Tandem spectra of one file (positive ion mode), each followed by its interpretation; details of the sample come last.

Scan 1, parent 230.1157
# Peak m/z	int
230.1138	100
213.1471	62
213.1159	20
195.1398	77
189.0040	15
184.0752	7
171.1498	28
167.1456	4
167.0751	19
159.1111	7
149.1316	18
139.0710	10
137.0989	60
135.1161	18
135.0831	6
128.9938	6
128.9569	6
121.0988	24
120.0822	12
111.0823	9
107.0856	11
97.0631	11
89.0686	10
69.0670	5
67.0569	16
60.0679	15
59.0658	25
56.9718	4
By mass alone: 107.0856 C8H11+. No formula scored well. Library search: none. Retention time: 28 s.

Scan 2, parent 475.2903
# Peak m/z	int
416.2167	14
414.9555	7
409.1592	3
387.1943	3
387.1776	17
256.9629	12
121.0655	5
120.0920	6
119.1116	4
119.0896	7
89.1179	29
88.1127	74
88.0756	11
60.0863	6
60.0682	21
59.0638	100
Precursor loses C3H9N to 416.2167. By mass alone: 121.0655 C8H9O+, 88.1127 C5H14N+, 88.0756 C4H10NO+. No formula scored well. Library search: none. Retention time: 34 s.

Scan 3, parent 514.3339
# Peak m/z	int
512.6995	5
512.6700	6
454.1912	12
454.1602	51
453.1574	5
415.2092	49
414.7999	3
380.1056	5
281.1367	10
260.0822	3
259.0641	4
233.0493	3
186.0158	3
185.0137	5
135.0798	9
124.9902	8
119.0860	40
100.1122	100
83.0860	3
By mass alone: 119.0860 C9H11+, 100.1122 C6H14N+. No formula scored well. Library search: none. Retention time: 36 s.

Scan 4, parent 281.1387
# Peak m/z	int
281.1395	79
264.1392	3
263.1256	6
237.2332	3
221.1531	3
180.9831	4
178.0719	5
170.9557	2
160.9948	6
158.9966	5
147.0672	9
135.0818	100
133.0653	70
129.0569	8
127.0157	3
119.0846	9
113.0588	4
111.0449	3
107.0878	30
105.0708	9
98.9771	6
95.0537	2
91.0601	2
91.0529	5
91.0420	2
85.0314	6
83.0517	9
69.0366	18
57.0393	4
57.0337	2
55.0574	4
Precursor loses C6H10O4 to 135.0818. By mass alone: 105.0708 C8H9+. No formula scored well. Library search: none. Retention time: 45 s.

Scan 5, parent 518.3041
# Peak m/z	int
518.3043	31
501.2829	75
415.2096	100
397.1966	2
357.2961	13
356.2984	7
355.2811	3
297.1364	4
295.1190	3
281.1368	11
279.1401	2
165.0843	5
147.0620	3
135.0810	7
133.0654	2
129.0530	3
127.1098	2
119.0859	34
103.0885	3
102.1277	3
By mass alone: 135.0810 C9H11O+, 119.0859 C9H11+. No formula scored well. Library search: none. Retention time: 51 s.

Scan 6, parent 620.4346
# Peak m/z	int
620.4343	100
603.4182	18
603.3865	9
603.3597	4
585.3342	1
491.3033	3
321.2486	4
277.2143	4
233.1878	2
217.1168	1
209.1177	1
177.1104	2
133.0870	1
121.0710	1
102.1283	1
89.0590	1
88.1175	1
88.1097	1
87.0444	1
Best ion formula, uncertain: C32H62NO10+. This scan alone may not settle the call. Retention time: 70 s.

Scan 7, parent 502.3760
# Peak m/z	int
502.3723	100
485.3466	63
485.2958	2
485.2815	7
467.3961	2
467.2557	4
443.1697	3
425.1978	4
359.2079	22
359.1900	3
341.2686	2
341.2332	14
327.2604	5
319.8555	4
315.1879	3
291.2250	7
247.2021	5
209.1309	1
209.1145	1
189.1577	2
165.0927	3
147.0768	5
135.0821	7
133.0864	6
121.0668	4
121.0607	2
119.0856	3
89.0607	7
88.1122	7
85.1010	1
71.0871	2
By mass alone: 147.0768 C5H11N2O3+, 133.0864 C6H13O3+, 89.0607 C4H9O2+, 88.1122 C5H14N+. Formula candidates: C28H48N5O3+, score 0.17. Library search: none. Retention time: 95 s.

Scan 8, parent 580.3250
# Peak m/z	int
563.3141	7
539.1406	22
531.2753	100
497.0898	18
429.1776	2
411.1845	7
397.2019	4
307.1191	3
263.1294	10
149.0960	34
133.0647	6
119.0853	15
Formula candidates: C34H46NO7+, score 0.52. If C34H46NO7+: peaks explained: 531.2753 C33H39O6+, 263.1294 C15H19O4+, 149.0960 C10H13O+, 133.0647 C9H9O+, 119.0853 C9H11+. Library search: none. Retention time: 100 s.

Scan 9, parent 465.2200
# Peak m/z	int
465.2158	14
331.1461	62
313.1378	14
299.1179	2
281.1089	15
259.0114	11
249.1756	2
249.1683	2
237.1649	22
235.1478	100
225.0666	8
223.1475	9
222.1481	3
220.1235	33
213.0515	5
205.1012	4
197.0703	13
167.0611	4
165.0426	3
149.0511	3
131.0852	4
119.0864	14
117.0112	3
Formula candidates: C27H33N2O3S+, score 0.52. If right, neutral C27H32N2O3S, [M+H]+. If C27H33N2O3S+: fragment formulas: 313.1378 C18H21N2OS+, 237.1649 C18H21+, 225.0666 C13H9N2O2+, 197.0703 C12H9N2O+, 131.0852 C10H11+, 119.0864 C9H11+. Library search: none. Retention time: 114 s.

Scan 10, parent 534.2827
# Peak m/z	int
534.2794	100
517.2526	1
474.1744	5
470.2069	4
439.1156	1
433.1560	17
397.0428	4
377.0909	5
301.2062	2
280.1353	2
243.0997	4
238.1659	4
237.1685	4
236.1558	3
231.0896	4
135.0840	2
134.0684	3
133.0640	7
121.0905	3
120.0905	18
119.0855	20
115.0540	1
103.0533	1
By mass alone: 119.0855 C9H11+, 115.0540 C9H7+. No formula scored well. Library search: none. Retention time: 133 s.

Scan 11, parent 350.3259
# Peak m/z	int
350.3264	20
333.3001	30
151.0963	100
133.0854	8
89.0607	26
Tentatively 2-[2-(2-tridecoxyethoxy)ethoxy]ethanol, CCCCCCCCCCCCCOCCOCCOCCO or a related isomer (C19H40O4, [M+NH4]+). Class: Organooxygen compounds. Retention time: 135 s.
Peak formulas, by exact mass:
350.3264 C19H44NO4+ precursor
333.3001 C19H41O4+ loss of NH3
151.0963 C6H15O4+
Chance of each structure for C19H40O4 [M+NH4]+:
2-[2-(2-tridecoxyethoxy)ethoxy]ethanol, CCCCCCCCCCCCCOCCOCCOCCO 51%
not listed 49%

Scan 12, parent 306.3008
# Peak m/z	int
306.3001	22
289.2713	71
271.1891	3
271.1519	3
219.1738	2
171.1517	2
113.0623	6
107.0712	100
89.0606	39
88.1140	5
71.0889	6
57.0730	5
By mass alone: 107.0712 C4H11O3+, 89.0606 C4H9O2+. Often a marker: 89.0606 (polyethylene glycol unit); isomers are possible. No formula scored well. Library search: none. Retention time: 143 s.

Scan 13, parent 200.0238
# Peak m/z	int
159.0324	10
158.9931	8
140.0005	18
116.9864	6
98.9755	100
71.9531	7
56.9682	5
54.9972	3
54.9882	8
Likely calcium adduct ion: CaC6H10NO4+. Retention time: 145 s.

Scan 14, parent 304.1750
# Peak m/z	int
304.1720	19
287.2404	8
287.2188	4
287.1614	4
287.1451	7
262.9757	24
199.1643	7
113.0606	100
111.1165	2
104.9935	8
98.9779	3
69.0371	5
By mass alone: 113.0606 C6H9O2+. Formula candidates: C14H26NO6+, score 0.37. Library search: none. Retention time: 214 s.

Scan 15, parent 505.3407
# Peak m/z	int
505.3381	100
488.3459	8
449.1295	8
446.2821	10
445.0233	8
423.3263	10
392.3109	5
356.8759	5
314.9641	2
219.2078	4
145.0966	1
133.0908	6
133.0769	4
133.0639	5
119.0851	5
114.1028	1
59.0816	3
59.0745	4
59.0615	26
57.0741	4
By mass alone: 145.0966 C6H13N2O2+, 119.0851 C9H11+. No formula scored well. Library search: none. Retention time: 225 s.

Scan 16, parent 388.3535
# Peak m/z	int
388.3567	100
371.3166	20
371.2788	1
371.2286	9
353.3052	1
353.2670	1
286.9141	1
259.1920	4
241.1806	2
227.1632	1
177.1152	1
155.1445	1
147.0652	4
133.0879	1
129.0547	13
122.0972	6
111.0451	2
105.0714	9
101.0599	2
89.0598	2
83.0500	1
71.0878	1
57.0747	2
By mass alone: 129.0547 C6H9O3+, 122.0972 C8H12N+, 101.0599 C5H9O2+, 89.0598 C4H9O2+. No formula scored well. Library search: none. Retention time: 295 s.

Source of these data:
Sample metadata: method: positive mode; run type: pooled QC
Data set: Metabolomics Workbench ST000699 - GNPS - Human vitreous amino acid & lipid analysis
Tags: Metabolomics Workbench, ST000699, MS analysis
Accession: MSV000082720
